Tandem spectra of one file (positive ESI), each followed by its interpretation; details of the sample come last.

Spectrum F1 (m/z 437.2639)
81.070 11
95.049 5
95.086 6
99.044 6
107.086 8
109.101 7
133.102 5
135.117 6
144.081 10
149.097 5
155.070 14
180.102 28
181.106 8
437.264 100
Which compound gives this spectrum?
Small ions: 155.070 C8H11O3+, 149.097 C10H13O+, 144.081 C10H10N+, 135.117 C10H15+, 133.102 C10H13+, 109.101 C8H13+, 107.086 C8H11+, 99.044 C5H7O2+, 95.086 C7H11+, 95.049 C6H7O+, 81.070 C6H9+. Retention time: 4.6 min.

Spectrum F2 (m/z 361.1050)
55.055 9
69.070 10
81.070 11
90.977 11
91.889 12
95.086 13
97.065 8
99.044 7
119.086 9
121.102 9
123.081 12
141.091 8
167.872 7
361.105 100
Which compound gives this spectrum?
Best ion formula, uncertain: C20H18NaO5+. Retention time: 4.6 min.
Chance of each structure for C20H18O5 [M+Na]+: COc1ccccc1C=C1Oc2cc(OC(=O)C(C)C)ccc2C1=O 0.07 | 2-(6-ethyl-2-oxo-4-phenylchromen-7-yl)oxypropanoic acid, CCc1cc2c(-c3ccccc3)cc(=O)oc2cc1OC(C)C(=O)O 0.03 | ethyl 2-(2-oxo-3-phenylchromen-7-yl)oxypropanoate, CCOC(=O)C(C)Oc1ccc2cc(-c3ccccc3)c(=O)oc2c1 0.03 | none of these 0.87
Fragment ions: m/z 361.105 C20H18NaO5+ (precursor) | m/z 141.091 C8H13O2+ | m/z 123.081 C8H11O+ | m/z 121.102 C9H13+ | m/z 119.086 C9H11+ | m/z 99.044 C5H7O2+ | m/z 97.065 C6H9O+ | m/z 95.086 C7H11+ | m/z 81.070 C6H9+ | m/z 69.070 C5H9+ | m/z 55.055 C4H7+

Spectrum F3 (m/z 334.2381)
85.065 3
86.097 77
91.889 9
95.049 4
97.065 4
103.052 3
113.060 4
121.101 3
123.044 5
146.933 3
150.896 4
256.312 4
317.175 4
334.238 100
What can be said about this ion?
C20H32NO3+; most likely C20H31NO3 as [M+H]+. No structure assigned. Retention time: 4.7 min.
Chance of each structure for C20H31NO3 [M+H]+: O=C(CCCCCCCCc1ccc(O)c(O)c1)N1CCCCC1 (in silico) 0.22 | none of these 0.78
Fragment ions: m/z 334.238 C20H32NO3+ (precursor) | m/z 123.044 C7H7O2+ | m/z 121.101 C9H13+ | m/z 113.060 C6H9O2+ | m/z 97.065 C6H9O+ | m/z 95.049 C6H7O+ | m/z 86.097 C5H12N+ | m/z 85.065 C5H9O+

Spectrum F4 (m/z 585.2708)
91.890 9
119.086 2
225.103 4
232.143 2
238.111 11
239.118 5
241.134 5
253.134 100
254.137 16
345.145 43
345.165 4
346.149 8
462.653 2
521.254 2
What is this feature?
C33H37N4O6+; most likely C33H36N4O6 as [M+H]+. No structure assigned. Likely class: Tetrapyrroles and derivatives. Retention time: 4.8 min.
Chance of each structure for C33H36N4O6 [M+H]+: C=CC1=C(C)C(=Cc2[nH]c(Cc3[nH]c(C=C4NC(=O)C(C)=C4CCC(=O)O)c(CCC(=O)O)c3C)c(C)c2C=C)NC1=O 0.14 | C=CC1=C(C)C(=O)NC1=Cc1[nH]c(Cc2[nH]c(C=C3NC(=O)C(C)=C3CCC(=O)O)c(CCC(=O)O)c2C)c(C=C)c1C 0.07 | C=C=c1c(C)c(O)[nH]c1=Cc1[nH]c(Cc2[nH]c(C=c3[nH]c(O)c(C)c3=CCC(=O)O)c(CCC(=O)O)c2C)c(C)c1C=C 0.04 | none of these 0.75
Fragment ions: m/z 345.145 C18H21N2O5+ | m/z 253.134 C16H17N2O+ | m/z 241.134 C15H17N2O+ | m/z 239.118 C15H15N2O+ | m/z 238.111 C15H14N2O+• | m/z 225.103 C14H13N2O+

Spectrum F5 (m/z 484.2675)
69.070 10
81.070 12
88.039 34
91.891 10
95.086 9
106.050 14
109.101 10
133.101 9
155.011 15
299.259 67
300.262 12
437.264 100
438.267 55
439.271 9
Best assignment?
The ion is C21H43NO9P+. Retention time: 4.9 min.

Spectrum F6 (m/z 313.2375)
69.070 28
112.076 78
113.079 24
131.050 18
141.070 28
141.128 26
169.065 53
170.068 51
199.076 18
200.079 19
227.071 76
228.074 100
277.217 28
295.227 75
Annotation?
Losses from the precursor: H2O to 295.227, 2 H2O to 277.217. Small ions: 141.128 C9H17O+, 112.076 C6H10NO+, 69.070 C5H9+. Retention time: 5.0 min.

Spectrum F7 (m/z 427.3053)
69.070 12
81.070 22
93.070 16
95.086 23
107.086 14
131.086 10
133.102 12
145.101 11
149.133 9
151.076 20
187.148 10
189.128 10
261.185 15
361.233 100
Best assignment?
Best ion formula, uncertain: C24H43O6+. Retention time: 5.1 min.
Fragment ions: m/z 189.128 C13H17O+ | m/z 187.148 C14H19+ | m/z 151.076 C9H11O2+ | m/z 149.133 C11H17+ | m/z 145.101 C11H13+ | m/z 133.102 C10H13+ | m/z 131.086 C10H11+ | m/z 107.086 C8H11+ | m/z 95.086 C7H11+ | m/z 93.070 C7H9+ | m/z 81.070 C6H9+ | m/z 69.070 C5H9+

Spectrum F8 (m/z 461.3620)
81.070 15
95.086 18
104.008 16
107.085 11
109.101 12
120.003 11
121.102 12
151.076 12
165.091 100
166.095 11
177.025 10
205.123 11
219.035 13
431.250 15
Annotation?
C29H49O4+; most likely C29H48O4 as [M+H]+. No structure assigned. Likely class: Prenol lipids. This scan alone may not settle the call. Retention time: 5.1 min.
Chance of each structure for C29H48O4 [M+H]+: 13'-carboxy-alpha-tocopherol, Cc1c(C)c2c(c(C)c1O)CCC(C)(CCCC(C)CCCC(C)CCCC(C)C(=O)O)O2 0.44 | none of these 0.56
Fragment ions: m/z 205.123 C13H17O2+ | m/z 165.091 C10H13O2+ | m/z 151.076 C9H11O2+ | m/z 121.102 C9H13+ | m/z 109.101 C8H13+ | m/z 107.085 C8H11+ | m/z 95.086 C7H11+ | m/z 81.070 C6H9+

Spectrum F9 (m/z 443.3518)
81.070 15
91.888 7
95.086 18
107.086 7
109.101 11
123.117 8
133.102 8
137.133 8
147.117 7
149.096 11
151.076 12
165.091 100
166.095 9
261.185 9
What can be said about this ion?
Best ion formula, uncertain: C29H47O3+. Retention time: 5.1 min.
Chance of each structure for C29H48O4 [M+H-H2O]+: 13'-carboxy-alpha-tocopherol, Cc1c(C)c2c(c(C)c1O)CCC(C)(CCCC(C)CCCC(C)CCCC(C)C(=O)O)O2 0.13 | none of these 0.87
Fragment ions: m/z 261.185 C17H25O2+ | m/z 165.091 C10H13O2+ | m/z 151.076 C9H11O2+ | m/z 149.096 C10H13O+ | m/z 147.117 C11H15+ | m/z 137.133 C10H17+ | m/z 133.102 C10H13+ | m/z 123.117 C9H15+ | m/z 109.101 C8H13+ | m/z 107.086 C8H11+ | m/z 95.086 C7H11+ | m/z 81.070 C6H9+

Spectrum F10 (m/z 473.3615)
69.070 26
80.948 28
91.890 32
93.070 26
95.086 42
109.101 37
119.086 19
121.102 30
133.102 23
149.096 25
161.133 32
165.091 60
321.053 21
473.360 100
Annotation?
Small ions: 161.133 C12H17+, 149.096 C10H13O+, 133.102 C10H13+, 121.102 C9H13+, 119.086 C9H11+, 109.101 C8H13+, 95.086 C7H11+, 93.070 C7H9+, 69.070 C5H9+. Formula candidates: C30H49O4+ 0.28. Retention time: 5.1 min.

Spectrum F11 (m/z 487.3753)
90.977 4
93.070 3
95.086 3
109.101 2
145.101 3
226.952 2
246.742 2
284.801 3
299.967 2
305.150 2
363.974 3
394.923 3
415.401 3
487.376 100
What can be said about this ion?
Best ion formula, uncertain: C26H51N2O6+. This ion alone may not settle the call. Retention time: 5.2 min.

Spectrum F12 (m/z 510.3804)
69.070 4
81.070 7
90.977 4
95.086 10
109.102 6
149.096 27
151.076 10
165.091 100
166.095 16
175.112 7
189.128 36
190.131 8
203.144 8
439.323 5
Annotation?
Best ion formula, uncertain: C29H52NO6+. Retention time: 5.2 min.
Fragment ions: m/z 439.323 C29H43O3+ (H9NO3 lost) | m/z 203.144 C14H19O+ | m/z 189.128 C13H17O+ | m/z 175.112 C12H15O+ | m/z 165.091 C10H13O2+ | m/z 151.076 C9H11O2+ | m/z 149.096 C10H13O+ | m/z 109.102 C8H13+ | m/z 95.086 C7H11+ | m/z 81.070 C6H9+

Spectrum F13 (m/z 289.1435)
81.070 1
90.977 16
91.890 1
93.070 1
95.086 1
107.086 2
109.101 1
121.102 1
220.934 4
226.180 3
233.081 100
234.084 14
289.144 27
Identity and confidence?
Losses from the precursor: C4H8 to 233.081. Formula candidates: C17H21O4+ 0.54. The first would be C17H20O4 as [M+H]+. Retention time: 5.3 min.

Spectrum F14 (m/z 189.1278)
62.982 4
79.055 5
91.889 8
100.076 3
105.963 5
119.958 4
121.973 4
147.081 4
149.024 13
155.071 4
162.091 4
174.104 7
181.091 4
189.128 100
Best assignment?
Losses from the precursor: C3H6 to 147.081. Small ions: 79.055 C6H7+. Retention time: 5.3 min.

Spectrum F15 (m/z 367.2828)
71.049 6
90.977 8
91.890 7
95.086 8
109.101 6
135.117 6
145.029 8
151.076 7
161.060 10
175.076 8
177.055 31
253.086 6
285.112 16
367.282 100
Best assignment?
Small ions: 151.076 C9H11O2+, 135.117 C10H15+, 109.101 C8H13+, 95.086 C7H11+, 71.049 C4H7O+. Retention time: 5.3 min.

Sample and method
Sample origin: Homo sapiens
Instrument: Q Exactive
Preparation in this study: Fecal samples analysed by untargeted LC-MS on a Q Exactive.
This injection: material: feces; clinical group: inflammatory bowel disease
Study: IBD Stool Samples Metabolomics
